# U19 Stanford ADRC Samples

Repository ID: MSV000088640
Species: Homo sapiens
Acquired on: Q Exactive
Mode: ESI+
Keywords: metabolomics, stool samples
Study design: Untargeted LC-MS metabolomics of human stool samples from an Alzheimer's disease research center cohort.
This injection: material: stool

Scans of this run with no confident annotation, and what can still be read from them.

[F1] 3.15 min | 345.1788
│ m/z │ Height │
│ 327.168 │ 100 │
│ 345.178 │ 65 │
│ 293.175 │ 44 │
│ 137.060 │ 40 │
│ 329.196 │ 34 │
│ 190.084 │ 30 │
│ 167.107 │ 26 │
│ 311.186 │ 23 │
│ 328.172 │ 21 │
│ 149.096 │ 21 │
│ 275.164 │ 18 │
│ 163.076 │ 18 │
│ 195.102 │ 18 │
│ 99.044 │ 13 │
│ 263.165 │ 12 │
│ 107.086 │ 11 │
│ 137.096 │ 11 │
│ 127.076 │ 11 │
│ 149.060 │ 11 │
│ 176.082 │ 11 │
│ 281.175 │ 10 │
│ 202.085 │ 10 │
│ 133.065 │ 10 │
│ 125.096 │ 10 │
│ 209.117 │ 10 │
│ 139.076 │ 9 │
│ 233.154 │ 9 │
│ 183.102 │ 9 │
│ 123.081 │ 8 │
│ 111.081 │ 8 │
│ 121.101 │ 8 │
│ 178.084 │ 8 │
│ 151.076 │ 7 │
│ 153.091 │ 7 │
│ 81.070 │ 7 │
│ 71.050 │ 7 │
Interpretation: Precursor loses H2O to 327.168. Fragments with one fitting formula: 149.096 C10H13O+, 107.086 C8H11+, 99.044 C5H7O2+. Candidate ion formulas, none certain: C17H26N2NaO4+ (80% of fragment height). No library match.

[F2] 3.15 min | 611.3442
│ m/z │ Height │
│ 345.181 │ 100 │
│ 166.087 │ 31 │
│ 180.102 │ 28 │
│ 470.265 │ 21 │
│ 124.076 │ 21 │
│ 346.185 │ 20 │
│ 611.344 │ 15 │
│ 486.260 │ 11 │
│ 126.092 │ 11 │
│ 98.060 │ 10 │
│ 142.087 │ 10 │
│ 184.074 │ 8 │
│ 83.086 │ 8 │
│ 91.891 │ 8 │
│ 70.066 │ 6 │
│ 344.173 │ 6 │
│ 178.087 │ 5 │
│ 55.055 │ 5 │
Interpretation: C33H47N4O7+; most likely C33H46N4O7 as [M+H]+. No structure assigned. Class: Tetrapyrroles and derivatives.
Ranked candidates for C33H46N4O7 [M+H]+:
- 9% CCC1C(C=C2NC(Cc3[nH]c(CC4NC(=O)C(C(C)O)=C4C)c(C)c3CCC(=O)O)=C(CCC(=O)O)C2C)NC(=O)C1C
- 7% CCC1C(CC2=NC(Cc3[nH]c(CC4NC(=O)C(CCO)=C4C)c(C)c3CCC(=O)O)C(CCC(=O)O)=C2C)NC(=O)C1C (in silico)
- 4% CCC1=C(C)C(Cc2[nH]c(Cc3[nH]c(CC4NC(=O)C(C)C4CCO)c(C)c3CCC(=O)O)c(CCC(=O)O)c2C)NC1=O (in silico)
- 80% something else

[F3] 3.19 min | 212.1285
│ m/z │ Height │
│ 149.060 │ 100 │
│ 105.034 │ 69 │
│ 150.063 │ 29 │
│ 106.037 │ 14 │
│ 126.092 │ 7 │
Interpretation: Main product ions: 149.060 C9H9O2+, 105.034 C7H5O+. Likely 2-ethoxyethyl benzoate, CCOCCOC(=O)c1ccccc1 (C11H14O3, [M+NH4]+).
Ranked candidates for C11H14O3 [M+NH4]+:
- 74% 2-ethoxyethyl benzoate, CCOCCOC(=O)c1ccccc1
- 6% 2-ethoxy-2-phenyl-1,3-dioxolane, CCOC1(c2ccccc2)OCCO1
- 20% something else

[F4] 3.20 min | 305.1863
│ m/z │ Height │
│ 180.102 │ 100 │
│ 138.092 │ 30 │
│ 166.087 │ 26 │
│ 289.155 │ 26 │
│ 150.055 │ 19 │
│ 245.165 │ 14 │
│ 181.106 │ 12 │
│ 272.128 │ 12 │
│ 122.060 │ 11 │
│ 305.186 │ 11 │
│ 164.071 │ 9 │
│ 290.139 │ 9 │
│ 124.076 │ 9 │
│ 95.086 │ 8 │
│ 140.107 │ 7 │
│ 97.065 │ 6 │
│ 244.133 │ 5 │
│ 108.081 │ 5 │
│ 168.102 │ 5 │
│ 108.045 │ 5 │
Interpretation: Precursor loses C2H4O2 to 245.165. Peaks explained: 180.102 C10H14NO2+, 166.087 C9H12NO2+, 138.092 C8H12NO+. C17H25N2O3+; most likely C17H24N2O3 as [M+H]+. No structure assigned.

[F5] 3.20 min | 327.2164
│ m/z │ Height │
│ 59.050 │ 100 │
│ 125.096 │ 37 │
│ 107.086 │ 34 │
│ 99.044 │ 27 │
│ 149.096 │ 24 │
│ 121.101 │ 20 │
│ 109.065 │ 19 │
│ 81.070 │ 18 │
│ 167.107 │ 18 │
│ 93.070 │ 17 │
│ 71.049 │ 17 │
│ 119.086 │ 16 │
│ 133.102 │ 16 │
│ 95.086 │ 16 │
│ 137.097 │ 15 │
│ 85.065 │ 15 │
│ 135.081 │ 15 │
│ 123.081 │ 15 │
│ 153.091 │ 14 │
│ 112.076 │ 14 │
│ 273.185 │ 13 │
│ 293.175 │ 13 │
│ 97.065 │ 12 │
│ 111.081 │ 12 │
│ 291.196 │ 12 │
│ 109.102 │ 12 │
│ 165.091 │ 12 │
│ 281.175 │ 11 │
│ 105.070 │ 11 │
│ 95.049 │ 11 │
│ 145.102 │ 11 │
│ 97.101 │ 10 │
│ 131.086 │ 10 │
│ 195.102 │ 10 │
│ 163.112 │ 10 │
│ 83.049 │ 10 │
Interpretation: Precursor loses 2 H2O to 291.196, C2H6O to 281.175, 3 H2O to 273.185. Fragments: 125.096 C8H13O+, 107.086 C8H11+, 99.044 C5H7O2+, 59.050 C3H7O+. C18H31O5+; most likely C18H30O5 as [M+H]+. No structure assigned.

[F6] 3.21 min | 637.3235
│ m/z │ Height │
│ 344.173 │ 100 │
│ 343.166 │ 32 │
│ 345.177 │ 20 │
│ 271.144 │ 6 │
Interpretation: C34H45N4O8+; most likely C17H22N2O4 as [2M+H]+. No structure assigned. This ion alone may not settle the call.

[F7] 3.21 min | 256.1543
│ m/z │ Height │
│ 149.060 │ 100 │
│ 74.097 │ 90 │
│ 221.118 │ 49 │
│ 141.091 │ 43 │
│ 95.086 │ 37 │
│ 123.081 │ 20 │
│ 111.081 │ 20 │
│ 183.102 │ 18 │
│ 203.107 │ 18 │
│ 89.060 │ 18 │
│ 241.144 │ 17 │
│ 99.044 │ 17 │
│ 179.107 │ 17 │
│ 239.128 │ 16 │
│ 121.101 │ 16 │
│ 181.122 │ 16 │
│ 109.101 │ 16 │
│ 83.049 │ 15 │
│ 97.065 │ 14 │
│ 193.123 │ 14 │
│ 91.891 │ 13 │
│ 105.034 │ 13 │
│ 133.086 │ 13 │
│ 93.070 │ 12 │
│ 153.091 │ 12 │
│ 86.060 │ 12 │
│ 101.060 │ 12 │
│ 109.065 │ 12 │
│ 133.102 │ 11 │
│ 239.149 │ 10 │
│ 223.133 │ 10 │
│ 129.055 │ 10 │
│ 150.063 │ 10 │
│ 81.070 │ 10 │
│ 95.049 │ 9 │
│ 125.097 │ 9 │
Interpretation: Precursor loses NH3 to 239.128, H2O + NH3 to 221.118, C2H5NO2 to 181.122. Main product ions: 221.118 C13H17O3+, 183.102 C10H15O3+, 141.091 C8H13O2+, 123.081 C8H11O+, 111.081 C7H11O+, 95.086 C7H11+. Ion formula C13H22NO4+; adduct and structure open.

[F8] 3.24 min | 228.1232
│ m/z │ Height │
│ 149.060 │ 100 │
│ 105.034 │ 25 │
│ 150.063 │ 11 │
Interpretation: Main product ions: 149.060 C9H9O2+, 105.034 C7H5O+. Likely 2-(2-Hydroxyethoxy)ethyl benzoate, O=C(OCCOCCO)c1ccccc1 (C11H14O4, [M+NH4]+). Class: Benzene and substituted derivatives.
Ranked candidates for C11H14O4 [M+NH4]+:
- 82% 2-(2-Hydroxyethoxy)ethyl benzoate, O=C(OCCOCCO)c1ccccc1
- 18% something else

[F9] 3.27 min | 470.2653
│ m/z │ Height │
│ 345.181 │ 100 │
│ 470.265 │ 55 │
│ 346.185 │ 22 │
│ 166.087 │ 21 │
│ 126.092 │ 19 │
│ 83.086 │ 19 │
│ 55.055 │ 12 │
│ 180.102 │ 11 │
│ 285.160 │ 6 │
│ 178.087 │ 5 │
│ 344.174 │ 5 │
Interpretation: Ion formula probably C26H36N3O5+. May be an in-source fragment.

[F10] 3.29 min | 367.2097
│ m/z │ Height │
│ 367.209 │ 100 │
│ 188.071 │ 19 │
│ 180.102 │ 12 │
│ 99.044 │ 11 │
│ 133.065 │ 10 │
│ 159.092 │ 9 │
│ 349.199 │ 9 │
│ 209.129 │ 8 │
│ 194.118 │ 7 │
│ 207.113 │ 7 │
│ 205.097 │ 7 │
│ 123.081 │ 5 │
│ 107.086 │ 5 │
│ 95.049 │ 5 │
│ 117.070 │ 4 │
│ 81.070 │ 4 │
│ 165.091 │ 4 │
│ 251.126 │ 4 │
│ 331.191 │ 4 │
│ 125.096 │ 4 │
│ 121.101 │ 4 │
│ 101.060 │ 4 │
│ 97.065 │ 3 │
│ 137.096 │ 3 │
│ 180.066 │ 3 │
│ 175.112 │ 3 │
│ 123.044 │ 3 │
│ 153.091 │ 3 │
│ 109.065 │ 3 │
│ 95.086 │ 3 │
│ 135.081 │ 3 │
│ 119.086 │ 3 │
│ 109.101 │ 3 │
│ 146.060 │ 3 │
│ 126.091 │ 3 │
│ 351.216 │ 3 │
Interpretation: Precursor loses H2O to 349.199. Ion formula probably C18H32NaO6+. This scan alone may not settle the call.

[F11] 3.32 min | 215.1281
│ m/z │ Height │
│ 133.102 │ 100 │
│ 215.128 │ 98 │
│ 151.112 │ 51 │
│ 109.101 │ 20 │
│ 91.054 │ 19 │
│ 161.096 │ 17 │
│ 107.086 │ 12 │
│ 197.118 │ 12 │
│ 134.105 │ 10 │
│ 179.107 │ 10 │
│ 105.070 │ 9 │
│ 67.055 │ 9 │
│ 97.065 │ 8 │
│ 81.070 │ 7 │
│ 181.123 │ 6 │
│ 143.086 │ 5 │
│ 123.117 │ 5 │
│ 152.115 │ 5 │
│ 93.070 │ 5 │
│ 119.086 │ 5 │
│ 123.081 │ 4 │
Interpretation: Precursor loses H2O to 197.118, 3 H2O to 161.096, CH2O2 + H2O to 151.112. Peaks explained: 151.112 C10H15O+, 133.102 C10H13+. A weak lead: FA 11:2;O2, C11H18O4, [M+H]+.

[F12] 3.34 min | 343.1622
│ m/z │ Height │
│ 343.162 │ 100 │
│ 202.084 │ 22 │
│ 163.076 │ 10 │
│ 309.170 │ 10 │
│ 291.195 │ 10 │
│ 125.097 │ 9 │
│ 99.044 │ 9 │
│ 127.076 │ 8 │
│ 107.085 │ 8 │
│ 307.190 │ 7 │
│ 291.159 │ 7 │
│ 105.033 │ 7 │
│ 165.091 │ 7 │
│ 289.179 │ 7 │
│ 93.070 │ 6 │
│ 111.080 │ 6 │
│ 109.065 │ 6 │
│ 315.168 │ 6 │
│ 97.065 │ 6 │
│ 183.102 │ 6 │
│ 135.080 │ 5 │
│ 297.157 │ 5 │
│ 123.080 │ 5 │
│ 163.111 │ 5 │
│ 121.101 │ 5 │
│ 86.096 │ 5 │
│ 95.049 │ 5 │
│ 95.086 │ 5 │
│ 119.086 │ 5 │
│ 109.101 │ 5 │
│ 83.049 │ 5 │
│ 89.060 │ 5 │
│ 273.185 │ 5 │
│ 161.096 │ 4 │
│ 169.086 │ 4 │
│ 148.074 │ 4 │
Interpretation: Precursor loses CO to 315.168, CH2O2 to 297.157. Ion formula probably C17H24N2NaO4+. This scan alone may not settle the call.

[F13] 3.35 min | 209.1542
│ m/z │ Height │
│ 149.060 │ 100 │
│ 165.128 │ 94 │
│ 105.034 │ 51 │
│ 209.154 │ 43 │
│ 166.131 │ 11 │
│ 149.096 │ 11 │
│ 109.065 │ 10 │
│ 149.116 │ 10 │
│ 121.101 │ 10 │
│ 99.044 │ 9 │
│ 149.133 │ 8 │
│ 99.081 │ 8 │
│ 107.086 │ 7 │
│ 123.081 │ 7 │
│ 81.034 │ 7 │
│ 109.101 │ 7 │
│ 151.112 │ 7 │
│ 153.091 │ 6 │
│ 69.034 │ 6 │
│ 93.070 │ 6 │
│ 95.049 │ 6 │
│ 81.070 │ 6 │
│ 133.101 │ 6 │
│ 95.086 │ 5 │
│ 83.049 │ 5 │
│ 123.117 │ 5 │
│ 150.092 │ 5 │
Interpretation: Fragments: 165.128 C11H17O+, 149.096 C10H13O+, 109.065 C7H9O+, 105.034 C7H5O+. C13H21O2+; most likely C13H20O2 as [M+H]+. No structure assigned.

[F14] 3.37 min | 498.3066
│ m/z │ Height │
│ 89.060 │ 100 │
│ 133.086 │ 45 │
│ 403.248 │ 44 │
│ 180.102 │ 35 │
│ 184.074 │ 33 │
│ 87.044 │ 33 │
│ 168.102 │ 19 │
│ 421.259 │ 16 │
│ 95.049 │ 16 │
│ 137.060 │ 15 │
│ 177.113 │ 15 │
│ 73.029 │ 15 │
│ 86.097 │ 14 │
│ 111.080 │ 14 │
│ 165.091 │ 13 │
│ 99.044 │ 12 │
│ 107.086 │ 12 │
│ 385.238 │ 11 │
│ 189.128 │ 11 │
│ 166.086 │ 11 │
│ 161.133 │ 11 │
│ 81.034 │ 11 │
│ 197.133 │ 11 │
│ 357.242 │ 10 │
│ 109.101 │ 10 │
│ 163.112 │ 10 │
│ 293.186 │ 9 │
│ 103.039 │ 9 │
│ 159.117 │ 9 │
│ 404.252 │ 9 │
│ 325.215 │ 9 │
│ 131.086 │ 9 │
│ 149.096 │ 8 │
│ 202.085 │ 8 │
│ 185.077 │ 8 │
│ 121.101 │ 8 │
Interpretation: Candidate ion formulas, none certain: C26H44NO8+ (100% of fragment height). Under C26H44NO8+: main product ions: 403.248 C24H35O5+, 180.102 C10H14NO2+, 168.102 C9H14NO2+, 133.086 C6H13O3+, 89.060 C4H9O2+, 87.044 C4H7O2+. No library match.

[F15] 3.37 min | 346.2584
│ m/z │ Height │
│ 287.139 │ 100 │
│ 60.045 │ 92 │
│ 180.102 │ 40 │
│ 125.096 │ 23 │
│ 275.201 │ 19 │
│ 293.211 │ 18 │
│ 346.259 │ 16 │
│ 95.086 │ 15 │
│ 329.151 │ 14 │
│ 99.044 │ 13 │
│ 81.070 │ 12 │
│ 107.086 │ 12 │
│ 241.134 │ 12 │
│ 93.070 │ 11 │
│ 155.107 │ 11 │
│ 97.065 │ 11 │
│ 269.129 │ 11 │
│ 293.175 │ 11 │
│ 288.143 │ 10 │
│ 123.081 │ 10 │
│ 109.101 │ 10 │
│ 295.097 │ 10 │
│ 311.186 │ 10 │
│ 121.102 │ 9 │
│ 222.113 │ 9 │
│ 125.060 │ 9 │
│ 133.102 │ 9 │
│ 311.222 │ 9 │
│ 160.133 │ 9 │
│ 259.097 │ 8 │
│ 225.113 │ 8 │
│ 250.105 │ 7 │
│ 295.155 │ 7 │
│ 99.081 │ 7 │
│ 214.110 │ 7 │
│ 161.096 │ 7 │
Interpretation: Ion formula probably C18H36NO5+. This scan alone may not settle the call.
